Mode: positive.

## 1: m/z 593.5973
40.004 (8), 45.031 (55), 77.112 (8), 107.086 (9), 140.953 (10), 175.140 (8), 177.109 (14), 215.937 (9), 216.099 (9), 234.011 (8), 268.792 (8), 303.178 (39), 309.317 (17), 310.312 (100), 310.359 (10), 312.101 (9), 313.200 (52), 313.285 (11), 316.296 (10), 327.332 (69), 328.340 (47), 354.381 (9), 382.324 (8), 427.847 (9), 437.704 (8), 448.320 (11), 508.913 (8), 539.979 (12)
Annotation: C38H77N2O2+; most likely C38H76N2O2 as [M+H]+. No structure assigned. Some main peaks are unassigned, so the spectrum may be mixed. Elutes at 513 s.

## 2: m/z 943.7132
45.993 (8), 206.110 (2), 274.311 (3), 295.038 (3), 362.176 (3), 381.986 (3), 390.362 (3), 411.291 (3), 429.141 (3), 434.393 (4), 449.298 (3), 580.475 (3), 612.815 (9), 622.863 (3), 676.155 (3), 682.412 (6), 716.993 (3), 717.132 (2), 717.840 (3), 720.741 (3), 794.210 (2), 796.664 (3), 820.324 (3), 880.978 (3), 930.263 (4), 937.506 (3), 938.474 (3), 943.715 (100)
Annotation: Tentative composition C59H100KO6+. This ion alone may not settle the call. Elutes at 608 s.

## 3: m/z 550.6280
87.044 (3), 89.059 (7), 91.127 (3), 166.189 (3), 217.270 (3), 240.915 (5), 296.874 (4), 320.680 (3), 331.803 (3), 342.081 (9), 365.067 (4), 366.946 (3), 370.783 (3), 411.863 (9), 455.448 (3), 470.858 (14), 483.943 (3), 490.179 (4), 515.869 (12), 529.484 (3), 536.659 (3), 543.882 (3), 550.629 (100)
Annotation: No confident match or formula. Elutes at 550 s.

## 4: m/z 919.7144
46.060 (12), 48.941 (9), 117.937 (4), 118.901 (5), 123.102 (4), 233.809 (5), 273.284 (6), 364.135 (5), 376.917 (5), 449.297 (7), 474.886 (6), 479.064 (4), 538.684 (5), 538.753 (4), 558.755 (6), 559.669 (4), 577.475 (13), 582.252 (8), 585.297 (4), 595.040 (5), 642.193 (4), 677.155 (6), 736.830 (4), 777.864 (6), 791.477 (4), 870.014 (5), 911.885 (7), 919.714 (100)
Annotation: The ion is C57H100KO6+. This ion alone may not settle the call. Elutes at 631 s.

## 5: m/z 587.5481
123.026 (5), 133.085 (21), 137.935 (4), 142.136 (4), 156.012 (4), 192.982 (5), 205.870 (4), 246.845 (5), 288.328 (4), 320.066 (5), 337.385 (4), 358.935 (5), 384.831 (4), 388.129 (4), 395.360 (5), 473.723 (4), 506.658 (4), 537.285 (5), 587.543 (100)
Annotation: Tentative composition C36H72N2NaO2+. This ion alone may not settle the call. Elutes at 584 s.

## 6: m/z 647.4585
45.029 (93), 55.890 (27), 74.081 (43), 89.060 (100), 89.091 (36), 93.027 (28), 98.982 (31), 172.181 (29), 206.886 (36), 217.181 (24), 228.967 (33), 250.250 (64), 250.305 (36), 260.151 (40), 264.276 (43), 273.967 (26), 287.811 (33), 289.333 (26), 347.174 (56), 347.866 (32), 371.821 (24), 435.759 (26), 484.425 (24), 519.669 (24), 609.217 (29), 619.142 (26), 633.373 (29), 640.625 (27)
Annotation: Not annotated. Elutes at 521 s.

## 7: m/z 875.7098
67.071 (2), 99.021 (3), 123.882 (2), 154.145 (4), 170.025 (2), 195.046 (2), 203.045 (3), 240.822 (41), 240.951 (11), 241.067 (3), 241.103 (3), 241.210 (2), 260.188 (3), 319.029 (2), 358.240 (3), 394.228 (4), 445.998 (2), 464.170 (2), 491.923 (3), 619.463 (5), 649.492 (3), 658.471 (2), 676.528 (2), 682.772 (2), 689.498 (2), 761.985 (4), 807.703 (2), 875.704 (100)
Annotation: The ion is C55H96NaO6+. This ion alone may not settle the call. Elutes at 592 s.

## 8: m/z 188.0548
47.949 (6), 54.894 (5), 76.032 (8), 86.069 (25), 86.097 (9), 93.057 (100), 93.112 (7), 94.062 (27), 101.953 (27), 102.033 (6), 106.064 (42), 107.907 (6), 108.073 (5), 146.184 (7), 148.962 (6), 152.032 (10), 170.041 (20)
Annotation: Formula candidates: C7H10NO5+ 0.55. If right, neutral C7H9NO5, [M+H]+. Elutes at 538 s.

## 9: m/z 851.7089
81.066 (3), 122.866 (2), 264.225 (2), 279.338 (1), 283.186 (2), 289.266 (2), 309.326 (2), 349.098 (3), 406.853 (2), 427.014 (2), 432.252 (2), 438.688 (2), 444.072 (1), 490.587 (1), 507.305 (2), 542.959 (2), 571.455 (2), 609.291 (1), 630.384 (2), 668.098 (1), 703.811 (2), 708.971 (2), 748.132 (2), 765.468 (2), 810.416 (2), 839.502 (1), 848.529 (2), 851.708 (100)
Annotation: The ion is C53H96NaO6+. This ion alone may not settle the call. Elutes at 611 s.

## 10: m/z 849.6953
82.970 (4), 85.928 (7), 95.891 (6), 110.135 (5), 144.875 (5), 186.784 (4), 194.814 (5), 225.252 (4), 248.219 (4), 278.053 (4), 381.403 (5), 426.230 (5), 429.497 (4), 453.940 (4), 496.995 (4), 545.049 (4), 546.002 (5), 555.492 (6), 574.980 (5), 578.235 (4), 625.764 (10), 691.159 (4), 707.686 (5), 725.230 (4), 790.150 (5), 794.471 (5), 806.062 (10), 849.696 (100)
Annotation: The ion is C53H94NaO6+. This ion alone may not settle the call. Elutes at 591 s.

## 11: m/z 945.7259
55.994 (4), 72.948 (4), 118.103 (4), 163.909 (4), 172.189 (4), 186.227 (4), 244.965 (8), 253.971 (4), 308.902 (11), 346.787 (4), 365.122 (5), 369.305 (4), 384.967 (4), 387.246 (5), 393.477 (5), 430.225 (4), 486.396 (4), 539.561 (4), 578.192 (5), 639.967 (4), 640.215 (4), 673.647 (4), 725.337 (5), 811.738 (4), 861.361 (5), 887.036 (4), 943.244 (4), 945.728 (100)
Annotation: Tentative composition C59H102KO6+. This ion alone may not settle the call. Elutes at 630 s.

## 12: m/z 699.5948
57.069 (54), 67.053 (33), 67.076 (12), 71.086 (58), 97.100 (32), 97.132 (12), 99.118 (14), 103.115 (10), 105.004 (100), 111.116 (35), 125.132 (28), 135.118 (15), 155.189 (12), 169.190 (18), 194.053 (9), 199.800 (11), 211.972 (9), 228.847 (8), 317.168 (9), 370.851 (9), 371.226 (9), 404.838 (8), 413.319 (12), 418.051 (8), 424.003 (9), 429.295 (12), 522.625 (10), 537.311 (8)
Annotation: Unassigned. Elutes at 605 s.

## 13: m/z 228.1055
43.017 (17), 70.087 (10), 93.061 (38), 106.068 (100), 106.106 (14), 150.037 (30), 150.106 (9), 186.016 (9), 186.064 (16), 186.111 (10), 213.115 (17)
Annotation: Tentative composition C11H18NO2S+. The call may need more than this one scan. Confidence 0.79. Elutes at 581 s.
Peak assignments: m/z 43.017 C2H3O+ (loss of C9H15NOS); m/z 106.068 C4H12NS+ (loss of C7H6O2); m/z 150.037 C8H8NS+ (loss of C3H10O2)

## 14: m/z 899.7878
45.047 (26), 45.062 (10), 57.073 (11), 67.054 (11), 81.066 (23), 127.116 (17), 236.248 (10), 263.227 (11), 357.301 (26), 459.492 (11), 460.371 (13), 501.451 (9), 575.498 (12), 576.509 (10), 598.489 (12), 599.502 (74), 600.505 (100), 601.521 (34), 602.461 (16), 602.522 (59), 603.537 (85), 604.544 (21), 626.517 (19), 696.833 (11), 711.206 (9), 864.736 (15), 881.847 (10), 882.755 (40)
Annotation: The ion is C57H104NO6+. The selected precursor is its M+1 isotope peak. Elutes at 623 s.

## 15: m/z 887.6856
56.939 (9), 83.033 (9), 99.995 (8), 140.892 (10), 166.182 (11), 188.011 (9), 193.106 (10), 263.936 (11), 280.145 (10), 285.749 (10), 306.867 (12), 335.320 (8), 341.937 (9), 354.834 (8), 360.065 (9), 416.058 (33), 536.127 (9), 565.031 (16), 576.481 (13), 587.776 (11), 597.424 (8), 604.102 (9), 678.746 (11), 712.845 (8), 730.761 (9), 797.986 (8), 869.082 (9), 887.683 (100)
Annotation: The ion is C59H92NaO4+. This ion alone may not settle the call. Elutes at 547 s.

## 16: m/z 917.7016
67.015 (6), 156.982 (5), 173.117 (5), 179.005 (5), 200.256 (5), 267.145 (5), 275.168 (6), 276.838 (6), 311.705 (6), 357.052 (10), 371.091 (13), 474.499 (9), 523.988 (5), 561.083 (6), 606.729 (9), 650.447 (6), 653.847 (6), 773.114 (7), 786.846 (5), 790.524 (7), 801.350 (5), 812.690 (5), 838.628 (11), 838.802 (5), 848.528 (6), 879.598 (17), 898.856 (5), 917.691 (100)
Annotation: The ion is C57H98KO6+. This ion alone may not settle the call. Elutes at 601 s.

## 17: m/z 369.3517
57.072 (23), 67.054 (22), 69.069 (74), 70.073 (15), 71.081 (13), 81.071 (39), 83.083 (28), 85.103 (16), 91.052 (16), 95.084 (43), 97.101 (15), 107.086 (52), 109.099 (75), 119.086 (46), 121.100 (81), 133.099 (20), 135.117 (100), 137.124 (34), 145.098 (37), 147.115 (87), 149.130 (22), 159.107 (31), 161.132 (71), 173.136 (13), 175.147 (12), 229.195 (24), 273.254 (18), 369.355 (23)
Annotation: The ion is C27H45+. This scan alone may not settle the call. Elutes at 634 s.

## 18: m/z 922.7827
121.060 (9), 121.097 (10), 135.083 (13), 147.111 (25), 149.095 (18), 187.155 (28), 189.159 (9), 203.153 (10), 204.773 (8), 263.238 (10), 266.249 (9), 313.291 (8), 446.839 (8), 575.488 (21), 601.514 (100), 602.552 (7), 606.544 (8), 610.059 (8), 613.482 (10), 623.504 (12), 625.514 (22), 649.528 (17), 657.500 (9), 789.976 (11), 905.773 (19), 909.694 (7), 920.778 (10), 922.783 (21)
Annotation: Tentative composition C59H104NO6+. Likely class: Glycerolipids. Confidence 0.80. Elutes at 609 s.
Peak assignments: m/z 149.095 C10H13O+; m/z 575.488 C36H65NO4+•; m/z 601.514 C39H69O4+; m/z 606.544 C38H72NO4+; m/z 613.482 C39H65O5+; m/z 623.504 C41H67O4+; m/z 625.514 C41H69O4+; m/z 649.528 C39H71NO6+•; m/z 922.783 precursor

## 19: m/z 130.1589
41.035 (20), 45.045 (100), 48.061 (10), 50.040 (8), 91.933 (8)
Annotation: The ion is C8H20N+. Some main peaks are unassigned, so the spectrum may be mixed. Elutes at 613 s.

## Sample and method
Preparation in this study: Urine frozen at -80 C; analysed by Q-TOF LC-MS/MS in positive mode; pooled group samples injected at two volumes.
Study design: Urine metabolomics of patients with minimal change disease and focal segmental glomerulosclerosis compared with healthy controls, to understand glomerular disease pathophysiology. These runs are pooled urine samples per group acquired for MS/MS in positive mode.
Sample: method: Q-TOF LC-MS/MS positive mode; run type: pooled QC
Data set: Metabolomics Workbench ST000329 - GNPS - Minimal change disease and focal segmental sclerosis in urine
MassIVE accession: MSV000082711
